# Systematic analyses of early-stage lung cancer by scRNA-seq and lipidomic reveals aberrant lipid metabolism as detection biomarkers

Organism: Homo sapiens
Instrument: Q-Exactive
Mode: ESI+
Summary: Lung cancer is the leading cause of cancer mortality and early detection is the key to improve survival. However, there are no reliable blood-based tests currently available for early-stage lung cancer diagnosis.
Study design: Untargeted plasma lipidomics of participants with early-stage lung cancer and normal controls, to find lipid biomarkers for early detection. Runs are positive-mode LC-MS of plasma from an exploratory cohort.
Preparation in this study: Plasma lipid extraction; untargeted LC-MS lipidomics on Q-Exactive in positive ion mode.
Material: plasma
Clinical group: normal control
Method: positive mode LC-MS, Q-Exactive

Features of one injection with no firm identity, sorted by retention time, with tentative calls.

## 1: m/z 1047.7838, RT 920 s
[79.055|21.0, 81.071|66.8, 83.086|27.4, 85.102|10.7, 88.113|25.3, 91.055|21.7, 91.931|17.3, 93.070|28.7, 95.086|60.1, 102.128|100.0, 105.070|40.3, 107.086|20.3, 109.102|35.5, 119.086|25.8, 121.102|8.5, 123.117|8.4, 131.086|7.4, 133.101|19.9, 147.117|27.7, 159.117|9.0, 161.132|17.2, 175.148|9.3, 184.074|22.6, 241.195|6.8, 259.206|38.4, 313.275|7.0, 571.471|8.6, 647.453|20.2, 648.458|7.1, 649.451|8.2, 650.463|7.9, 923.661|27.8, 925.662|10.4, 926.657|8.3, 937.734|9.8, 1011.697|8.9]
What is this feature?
Low-mass fragments fit 123.117 C9H15+, 121.102 C9H13+, 119.086 C9H11+, 109.102 C8H13+, 107.086 C8H11+, 105.070 C8H9+, 102.128 C6H16N+, 95.086 C7H11+, 93.070 C7H9+, 91.055 C7H7+, 88.113 C5H14N+, 85.102 C6H13+, 83.086 C6H11+, 81.071 C6H9+, 79.055 C6H7+. Commonly read as 91.055 (benzyl or tropylium), though other structures fit.

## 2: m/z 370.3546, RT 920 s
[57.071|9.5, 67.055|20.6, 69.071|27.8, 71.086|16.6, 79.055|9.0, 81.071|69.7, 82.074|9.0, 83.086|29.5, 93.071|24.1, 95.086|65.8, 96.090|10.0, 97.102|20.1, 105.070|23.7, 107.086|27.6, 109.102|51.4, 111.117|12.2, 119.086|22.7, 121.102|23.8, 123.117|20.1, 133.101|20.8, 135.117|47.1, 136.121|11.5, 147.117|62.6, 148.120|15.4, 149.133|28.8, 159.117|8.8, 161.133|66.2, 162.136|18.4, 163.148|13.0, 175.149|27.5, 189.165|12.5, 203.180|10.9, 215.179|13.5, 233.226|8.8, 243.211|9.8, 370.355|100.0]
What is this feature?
Ion formula C27H45+; adduct and structure open. The selected precursor is its M+1 isotope peak. (p = 0.97)

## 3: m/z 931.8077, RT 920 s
[67.055|19.6 C5H7+, 69.071|12.6 C5H9+, 71.086|9.7 C5H11+, 81.071|46.7 C6H9+, 83.086|34.7 C6H11+, 88.113|100.0 C5H14N+, 91.931|17.1, 93.071|12.8 C7H9+, 95.086|37.2 C7H11+, 97.102|13.2 C7H13+, 109.102|14.0 C8H13+, 127.060|9.0, 184.074|21.0 C9H12O4+•, 188.084|10.6 C12H12O2+•, 367.337|20.3, 399.361|14.5 C23H47N2O3+, 486.683|9.9, 512.687|10.6, 639.496|13.8 C36H67N2O7+, 655.691|10.9 C45H87N2+, 731.822|11.0, 816.549|11.0, 874.506|12.5, 895.731|47.8, 896.736|17.7]
Identity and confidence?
Best ion formula, uncertain: C57H107N2O7+. Another ion of the same compound would help confirm this. (p = 0.68)

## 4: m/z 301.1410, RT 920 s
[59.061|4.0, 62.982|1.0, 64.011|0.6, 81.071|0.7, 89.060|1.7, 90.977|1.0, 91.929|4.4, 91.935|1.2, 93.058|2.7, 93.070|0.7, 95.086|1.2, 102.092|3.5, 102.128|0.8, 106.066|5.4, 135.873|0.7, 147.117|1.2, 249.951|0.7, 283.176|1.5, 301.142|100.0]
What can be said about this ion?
Best ion formula, uncertain: C16H22NaO4+. A better scan would help confirm this.

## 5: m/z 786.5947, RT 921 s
[67.055|3.5, 69.071|7.4 C5H9+, 81.071|11.2 C6H9+, 83.086|7.0 C6H11+, 86.097|15.1 C5H12N+, 93.071|4.2 C7H9+, 95.086|12.0 C7H11+, 97.102|7.3 C7H13+, 105.070|5.5 C8H9+, 107.086|4.5 C8H11+, 109.102|6.5 C8H13+, 111.117|5.5 C8H15+, 119.086|3.6, 121.102|4.1 C9H13+, 123.117|3.9, 125.000|8.3 C2H6O4P+, 133.101|4.4 C10H13+, 135.117|3.6, 145.101|4.1 C11H13+, 147.117|4.6 C11H15+, 159.117|13.7 C12H15+, 161.133|5.4 C12H17+, 173.133|3.9, 184.074|100.0 C5H15NO4P+, 185.077|3.5, 195.094|4.6, 263.237|5.0 C18H31O+, 281.248|4.9 C18H33O2+, 367.336|34.1 C27H43+, 368.340|6.6, 399.363|31.6 C28H47O+, 400.366|6.2, 403.313|29.3, 404.318|5.3, 435.340|3.8, 786.601|7.2 C44H85NO8P+ (precursor)]
Which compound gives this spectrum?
Best ion formula, uncertain: C44H85NO8P+. A better scan would help confirm this. (p = 0.51)

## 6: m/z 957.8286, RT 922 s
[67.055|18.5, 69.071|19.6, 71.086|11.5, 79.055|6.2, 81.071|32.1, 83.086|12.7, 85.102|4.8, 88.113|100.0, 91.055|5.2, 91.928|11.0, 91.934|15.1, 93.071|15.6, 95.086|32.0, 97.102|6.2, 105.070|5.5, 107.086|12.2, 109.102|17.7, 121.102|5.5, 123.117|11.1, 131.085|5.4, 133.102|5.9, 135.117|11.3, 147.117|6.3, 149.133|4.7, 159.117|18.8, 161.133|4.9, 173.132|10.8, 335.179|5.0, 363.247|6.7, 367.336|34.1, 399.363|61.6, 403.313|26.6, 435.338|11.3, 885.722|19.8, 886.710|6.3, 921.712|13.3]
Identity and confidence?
Low-mass fragments fit 133.102 C10H13+, 123.117 C9H15+, 121.102 C9H13+, 109.102 C8H13+, 107.086 C8H11+, 105.070 C8H9+, 97.102 C7H13+, 95.086 C7H11+, 93.071 C7H9+, 91.055 C7H7+, 88.113 C5H14N+, 83.086 C6H11+, 81.071 C6H9+, 79.055 C6H7+, 71.086 C5H11+, 69.071 C5H9+, 67.055 C5H7+.

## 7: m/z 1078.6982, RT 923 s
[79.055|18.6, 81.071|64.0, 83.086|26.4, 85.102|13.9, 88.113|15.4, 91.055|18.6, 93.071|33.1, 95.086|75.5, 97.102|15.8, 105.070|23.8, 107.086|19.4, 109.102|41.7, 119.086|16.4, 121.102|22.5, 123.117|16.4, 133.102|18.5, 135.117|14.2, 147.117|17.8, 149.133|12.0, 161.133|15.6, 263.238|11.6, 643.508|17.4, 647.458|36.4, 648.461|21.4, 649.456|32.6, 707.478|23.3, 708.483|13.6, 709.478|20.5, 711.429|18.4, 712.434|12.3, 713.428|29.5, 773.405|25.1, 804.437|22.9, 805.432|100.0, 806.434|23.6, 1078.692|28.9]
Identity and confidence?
Low-mass fragments fit 149.133 C11H17+, 133.102 C10H13+, 123.117 C9H15+, 121.102 C9H13+, 119.086 C9H11+, 109.102 C8H13+, 107.086 C8H11+, 105.070 C8H9+, 97.102 C7H13+, 95.086 C7H11+, 93.071 C7H9+, 91.055 C7H7+, 88.113 C5H14N+, 85.102 C6H13+, 83.086 C6H11+, 81.071 C6H9+, 79.055 C6H7+. Commonly read as 91.055 (benzyl or tropylium), though other structures fit.

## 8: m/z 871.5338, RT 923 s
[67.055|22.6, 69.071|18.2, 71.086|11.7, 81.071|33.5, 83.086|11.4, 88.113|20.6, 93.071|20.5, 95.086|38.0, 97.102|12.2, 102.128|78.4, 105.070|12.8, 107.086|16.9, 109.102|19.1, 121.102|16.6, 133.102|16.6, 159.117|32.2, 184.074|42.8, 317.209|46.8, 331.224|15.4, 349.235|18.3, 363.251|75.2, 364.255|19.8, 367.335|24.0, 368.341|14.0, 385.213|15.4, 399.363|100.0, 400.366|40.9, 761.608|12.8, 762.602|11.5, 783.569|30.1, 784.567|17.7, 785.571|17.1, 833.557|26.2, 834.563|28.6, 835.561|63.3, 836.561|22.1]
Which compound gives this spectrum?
Neutral losses: HCl to 835.561. Low-mass fragments fit 133.102 C10H13+, 121.102 C9H13+, 109.102 C8H13+, 107.086 C8H11+, 105.070 C8H9+, 102.128 C6H16N+, 97.102 C7H13+, 95.086 C7H11+, 93.071 C7H9+, 88.113 C5H14N+, 83.086 C6H11+, 81.071 C6H9+, 71.086 C5H11+, 69.071 C5H9+, 67.055 C5H7+.

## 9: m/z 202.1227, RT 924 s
[173.084|1.3, 174.092|37.5 C11H12NO+ (C2H4 lost), 175.095|3.0, 202.123|100.0 C13H16NO+ (precursor)]
What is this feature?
Tentatively 6-ethoxy-2,4-dimethylquinoline, CCOc1ccc2nc(C)cc(C)c2c1 (C13H15NO, [M+H]+). (p = 0.67).
Candidates for C13H15NO [M+H]+, with the chance of each: 6-ethoxy-2,4-dimethylquinoline, CCOc1ccc2nc(C)cc(C)c2c1 (67%); other (33%)

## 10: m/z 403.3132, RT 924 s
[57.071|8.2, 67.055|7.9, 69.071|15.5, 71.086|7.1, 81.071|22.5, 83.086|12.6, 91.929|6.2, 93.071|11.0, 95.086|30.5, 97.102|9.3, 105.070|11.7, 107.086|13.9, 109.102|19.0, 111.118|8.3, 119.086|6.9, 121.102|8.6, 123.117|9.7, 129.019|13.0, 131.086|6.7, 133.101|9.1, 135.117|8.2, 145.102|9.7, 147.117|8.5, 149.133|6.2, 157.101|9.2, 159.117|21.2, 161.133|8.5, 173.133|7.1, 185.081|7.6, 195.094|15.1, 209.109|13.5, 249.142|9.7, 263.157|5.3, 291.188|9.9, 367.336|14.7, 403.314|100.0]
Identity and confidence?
Low-mass fragments fit 161.133 C12H17+, 149.133 C11H17+, 147.117 C11H15+, 145.102 C11H13+, 135.117 C10H15+, 133.101 C10H13+, 123.117 C9H15+, 121.102 C9H13+, 119.086 C9H11+, 111.118 C8H15+, 109.102 C8H13+, 107.086 C8H11+, 105.070 C8H9+, 97.102 C7H13+, 95.086 C7H11+, 93.071 C7H9+, 83.086 C6H11+, 81.071 C6H9+, 71.086 C5H11+, 69.071 C5H9+, 67.055 C5H7+, 57.071 C4H9+.

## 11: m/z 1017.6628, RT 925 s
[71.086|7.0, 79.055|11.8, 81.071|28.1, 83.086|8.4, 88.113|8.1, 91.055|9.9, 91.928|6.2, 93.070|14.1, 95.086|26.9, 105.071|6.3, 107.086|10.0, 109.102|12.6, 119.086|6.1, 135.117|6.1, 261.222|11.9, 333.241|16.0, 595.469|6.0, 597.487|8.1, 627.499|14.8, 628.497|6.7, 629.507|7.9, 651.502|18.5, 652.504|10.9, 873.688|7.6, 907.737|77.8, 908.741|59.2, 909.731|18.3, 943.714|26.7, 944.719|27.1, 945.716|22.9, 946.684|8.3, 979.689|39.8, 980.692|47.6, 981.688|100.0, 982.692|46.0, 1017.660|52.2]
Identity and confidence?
Neutral losses: HCl to 981.688. Low-mass fragments fit 135.117 C10H15+, 119.086 C9H11+, 109.102 C8H13+, 107.086 C8H11+, 105.071 C8H9+, 95.086 C7H11+, 93.070 C7H9+, 91.055 C7H7+, 88.113 C5H14N+, 83.086 C6H11+, 81.071 C6H9+, 79.055 C6H7+, 71.086 C5H11+.

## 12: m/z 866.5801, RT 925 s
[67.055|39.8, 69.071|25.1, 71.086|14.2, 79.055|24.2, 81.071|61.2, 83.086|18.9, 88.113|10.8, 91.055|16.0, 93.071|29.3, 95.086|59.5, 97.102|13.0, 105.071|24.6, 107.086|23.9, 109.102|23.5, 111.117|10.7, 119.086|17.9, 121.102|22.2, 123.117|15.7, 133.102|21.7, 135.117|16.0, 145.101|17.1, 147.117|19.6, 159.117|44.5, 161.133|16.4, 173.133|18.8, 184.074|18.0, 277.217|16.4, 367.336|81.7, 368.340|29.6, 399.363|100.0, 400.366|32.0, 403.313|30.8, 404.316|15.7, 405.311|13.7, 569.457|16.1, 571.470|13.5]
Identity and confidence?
Low-mass fragments fit 161.133 C12H17+, 133.102 C10H13+, 123.117 C9H15+, 121.102 C9H13+, 119.086 C9H11+, 111.117 C8H15+, 109.102 C8H13+, 107.086 C8H11+, 105.071 C8H9+, 97.102 C7H13+, 95.086 C7H11+, 93.071 C7H9+, 91.055 C7H7+, 88.113 C5H14N+, 83.086 C6H11+, 81.071 C6H9+, 79.055 C6H7+, 71.086 C5H11+, 69.071 C5H9+, 67.055 C5H7+. Commonly read as 91.055 (benzyl or tropylium), though other structures fit.

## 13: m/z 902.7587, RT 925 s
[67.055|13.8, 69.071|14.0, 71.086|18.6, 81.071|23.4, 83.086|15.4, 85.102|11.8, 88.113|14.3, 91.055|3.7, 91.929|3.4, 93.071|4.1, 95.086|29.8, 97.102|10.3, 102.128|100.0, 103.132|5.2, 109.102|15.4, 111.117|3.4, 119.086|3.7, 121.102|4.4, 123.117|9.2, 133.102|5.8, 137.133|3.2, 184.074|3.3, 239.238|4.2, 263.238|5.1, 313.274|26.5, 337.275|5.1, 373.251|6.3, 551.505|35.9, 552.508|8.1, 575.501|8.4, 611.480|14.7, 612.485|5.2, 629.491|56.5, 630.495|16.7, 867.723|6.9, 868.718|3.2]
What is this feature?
Low-mass fragments fit 133.102 C10H13+, 123.117 C9H15+, 109.102 C8H13+, 102.128 C6H16N+, 97.102 C7H13+, 95.086 C7H11+, 88.113 C5H14N+, 85.102 C6H13+, 83.086 C6H11+, 81.071 C6H9+, 71.086 C5H11+, 69.071 C5H9+, 67.055 C5H7+.

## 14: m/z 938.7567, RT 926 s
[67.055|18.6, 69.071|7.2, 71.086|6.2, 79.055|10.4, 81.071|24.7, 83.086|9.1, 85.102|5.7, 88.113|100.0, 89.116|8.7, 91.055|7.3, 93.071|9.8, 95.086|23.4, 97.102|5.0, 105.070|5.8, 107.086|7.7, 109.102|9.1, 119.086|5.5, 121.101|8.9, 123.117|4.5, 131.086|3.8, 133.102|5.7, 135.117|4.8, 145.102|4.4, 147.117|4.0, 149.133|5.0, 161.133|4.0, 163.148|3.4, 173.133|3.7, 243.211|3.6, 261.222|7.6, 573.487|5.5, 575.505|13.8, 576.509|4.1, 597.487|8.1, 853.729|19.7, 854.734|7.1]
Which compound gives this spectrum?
Low-mass fragments fit 133.102 C10H13+, 121.101 C9H13+, 119.086 C9H11+, 109.102 C8H13+, 107.086 C8H11+, 105.070 C8H9+, 95.086 C7H11+, 93.071 C7H9+, 91.055 C7H7+, 88.113 C5H14N+, 85.102 C6H13+, 83.086 C6H11+, 81.071 C6H9+, 79.055 C6H7+, 71.086 C5H11+, 69.071 C5H9+, 67.055 C5H7+.

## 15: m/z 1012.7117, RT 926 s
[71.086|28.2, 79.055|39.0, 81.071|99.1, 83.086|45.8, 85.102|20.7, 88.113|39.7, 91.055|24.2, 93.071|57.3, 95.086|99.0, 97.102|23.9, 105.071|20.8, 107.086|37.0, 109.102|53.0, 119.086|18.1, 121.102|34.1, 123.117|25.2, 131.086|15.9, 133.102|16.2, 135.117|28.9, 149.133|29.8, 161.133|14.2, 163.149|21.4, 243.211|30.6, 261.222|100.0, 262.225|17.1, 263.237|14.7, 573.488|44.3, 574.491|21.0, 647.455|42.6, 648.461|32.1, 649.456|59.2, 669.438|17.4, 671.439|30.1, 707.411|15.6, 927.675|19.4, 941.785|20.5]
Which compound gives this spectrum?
Low-mass fragments fit 163.149 C12H19+, 135.117 C10H15+, 133.102 C10H13+, 131.086 C10H11+, 123.117 C9H15+, 121.102 C9H13+, 119.086 C9H11+, 109.102 C8H13+, 107.086 C8H11+, 105.071 C8H9+, 97.102 C7H13+, 95.086 C7H11+, 93.071 C7H9+, 91.055 C7H7+, 88.113 C5H14N+, 85.102 C6H13+, 83.086 C6H11+, 81.071 C6H9+, 79.055 C6H7+, 71.086 C5H11+. Commonly read as 91.055 (benzyl or tropylium), though other structures fit.

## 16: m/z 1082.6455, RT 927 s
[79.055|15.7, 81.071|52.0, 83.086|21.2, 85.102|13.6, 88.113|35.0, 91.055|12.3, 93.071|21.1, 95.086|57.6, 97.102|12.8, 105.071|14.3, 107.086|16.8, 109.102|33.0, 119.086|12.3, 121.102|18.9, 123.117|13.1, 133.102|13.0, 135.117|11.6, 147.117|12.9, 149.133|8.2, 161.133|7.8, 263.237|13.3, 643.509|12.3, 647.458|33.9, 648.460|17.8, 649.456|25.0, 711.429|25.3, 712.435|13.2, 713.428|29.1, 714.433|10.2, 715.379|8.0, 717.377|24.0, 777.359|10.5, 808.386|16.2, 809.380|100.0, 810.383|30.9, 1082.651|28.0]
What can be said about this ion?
Low-mass fragments fit 135.117 C10H15+, 133.102 C10H13+, 123.117 C9H15+, 121.102 C9H13+, 119.086 C9H11+, 109.102 C8H13+, 107.086 C8H11+, 105.071 C8H9+, 97.102 C7H13+, 95.086 C7H11+, 93.071 C7H9+, 91.055 C7H7+, 88.113 C5H14N+, 85.102 C6H13+, 83.086 C6H11+, 81.071 C6H9+, 79.055 C6H7+.
